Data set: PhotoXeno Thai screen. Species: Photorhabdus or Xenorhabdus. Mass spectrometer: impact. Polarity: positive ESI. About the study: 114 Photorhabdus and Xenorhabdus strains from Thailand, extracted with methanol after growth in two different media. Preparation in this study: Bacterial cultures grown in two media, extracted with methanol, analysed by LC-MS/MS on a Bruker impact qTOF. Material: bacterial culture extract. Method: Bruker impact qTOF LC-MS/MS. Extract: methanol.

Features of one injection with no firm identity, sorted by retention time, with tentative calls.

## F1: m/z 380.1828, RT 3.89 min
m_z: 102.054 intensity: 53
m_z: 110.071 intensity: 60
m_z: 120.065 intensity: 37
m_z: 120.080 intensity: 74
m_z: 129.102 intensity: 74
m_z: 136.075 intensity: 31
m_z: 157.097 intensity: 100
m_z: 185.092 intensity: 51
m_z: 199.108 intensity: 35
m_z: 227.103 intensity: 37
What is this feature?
Peaks explained: 185.092 C8H13N2O3+, 157.097 C7H13N2O2+, 129.102 C6H13N2O+, 120.065 C4H10NO3+, 110.071 C5H8N3+, 102.054 C4H8NO2+. Tentative composition C18H26N3O6+.

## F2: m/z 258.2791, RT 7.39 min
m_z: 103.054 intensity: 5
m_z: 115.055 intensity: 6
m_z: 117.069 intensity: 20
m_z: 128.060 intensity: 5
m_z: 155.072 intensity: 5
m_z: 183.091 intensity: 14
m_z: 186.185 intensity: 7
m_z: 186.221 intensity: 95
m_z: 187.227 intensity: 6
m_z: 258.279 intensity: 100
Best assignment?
Formula candidates: C16H36NO+ (63% of fragment height).

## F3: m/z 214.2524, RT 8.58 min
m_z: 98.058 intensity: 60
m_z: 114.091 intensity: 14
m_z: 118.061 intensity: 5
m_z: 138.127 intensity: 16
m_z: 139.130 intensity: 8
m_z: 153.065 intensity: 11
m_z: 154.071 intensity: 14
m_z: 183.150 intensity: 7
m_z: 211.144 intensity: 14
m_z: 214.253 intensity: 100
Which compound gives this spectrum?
Unknown.

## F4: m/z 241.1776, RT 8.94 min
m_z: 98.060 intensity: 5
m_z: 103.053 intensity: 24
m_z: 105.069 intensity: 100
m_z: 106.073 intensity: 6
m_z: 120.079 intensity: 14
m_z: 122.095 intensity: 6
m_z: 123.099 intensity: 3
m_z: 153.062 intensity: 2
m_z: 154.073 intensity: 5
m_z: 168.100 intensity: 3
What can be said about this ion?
Formula candidates: C14H25O3+ (34% of fragment height).

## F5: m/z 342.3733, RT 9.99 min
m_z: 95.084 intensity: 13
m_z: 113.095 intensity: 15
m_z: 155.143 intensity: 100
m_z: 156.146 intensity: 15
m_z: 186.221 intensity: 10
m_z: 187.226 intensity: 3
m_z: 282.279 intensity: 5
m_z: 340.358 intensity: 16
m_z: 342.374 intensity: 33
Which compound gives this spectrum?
Formula candidates: C22H48NO+ (63% of fragment height).

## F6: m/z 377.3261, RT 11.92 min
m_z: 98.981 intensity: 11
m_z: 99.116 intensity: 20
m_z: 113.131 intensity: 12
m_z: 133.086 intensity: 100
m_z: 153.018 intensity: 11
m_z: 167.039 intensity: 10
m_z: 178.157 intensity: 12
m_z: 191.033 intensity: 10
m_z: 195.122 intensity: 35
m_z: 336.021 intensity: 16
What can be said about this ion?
Low-mass fragments fit 113.131 C8H17+, 99.116 C7H15+.
